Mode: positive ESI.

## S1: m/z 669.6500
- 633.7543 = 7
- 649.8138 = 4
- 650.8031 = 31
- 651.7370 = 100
Reads as inorganic or metal-containing ion. (p = 0.65). tR 63.2 min.

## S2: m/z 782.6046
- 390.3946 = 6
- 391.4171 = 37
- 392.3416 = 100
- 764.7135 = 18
Tentative composition C45H85NO7P+. A better scan would help confirm this. (p = 0.68). tR 63.2 min.

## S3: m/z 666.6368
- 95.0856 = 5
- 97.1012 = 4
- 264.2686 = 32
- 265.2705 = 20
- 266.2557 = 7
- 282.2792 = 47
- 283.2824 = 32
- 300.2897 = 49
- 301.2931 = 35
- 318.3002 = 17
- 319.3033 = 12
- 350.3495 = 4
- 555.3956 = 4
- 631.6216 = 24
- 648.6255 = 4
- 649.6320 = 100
The ion is C42H84NO4+. tR 63.1 min.

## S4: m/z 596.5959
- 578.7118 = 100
The ion is C38H78NO3+. A better scan would help confirm this. Some main peaks are unassigned, so the spectrum may be mixed. tR 63.0 min.

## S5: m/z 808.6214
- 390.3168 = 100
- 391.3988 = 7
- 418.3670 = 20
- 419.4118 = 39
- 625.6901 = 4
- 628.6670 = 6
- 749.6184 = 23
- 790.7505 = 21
Tentative composition C47H87NO7P+. (p = 0.54). tR 62.9 min.
Peaks: 390.3168 C28H40N+; 418.3670 C27H48NO2+; 749.6184 C46H86O5P+ (CHNO2 lost)

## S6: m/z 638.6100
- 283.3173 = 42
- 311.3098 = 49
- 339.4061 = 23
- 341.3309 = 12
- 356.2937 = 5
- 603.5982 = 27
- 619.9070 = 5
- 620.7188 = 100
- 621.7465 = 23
Tentative composition C40H80NO4+. A better scan would help confirm this. Some main peaks are unassigned, so the spectrum may be mixed. tR 63.2 min.

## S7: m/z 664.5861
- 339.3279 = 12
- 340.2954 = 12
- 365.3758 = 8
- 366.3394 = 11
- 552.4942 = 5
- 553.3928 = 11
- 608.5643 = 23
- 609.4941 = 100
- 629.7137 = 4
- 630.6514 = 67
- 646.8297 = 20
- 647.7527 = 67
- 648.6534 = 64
Tentative composition C39H79NNaO5+. Another ion of the same compound would help confirm this. Some main peaks are unassigned, so the spectrum may be mixed. tR 63.0 min.

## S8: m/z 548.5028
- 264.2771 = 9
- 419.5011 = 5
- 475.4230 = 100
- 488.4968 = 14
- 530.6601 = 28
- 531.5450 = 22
Tentative composition C35H66NO3+. A better scan would help confirm this. Some main peaks are unassigned, so the spectrum may be mixed. tR 63.0 min.

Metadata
Organism: Homo sapiens
Instrument: LTQ Orbitrap Velos
Run details: time: 12 h; material: primary human airway epithelial cells; treatment: icMERS-CoV infection; extract: MPLEx chloroform/methanol, lipid phase; method: lipidomics, positive mode, LC-MS/MS, LTQ Orbitrap Velos
Dataset: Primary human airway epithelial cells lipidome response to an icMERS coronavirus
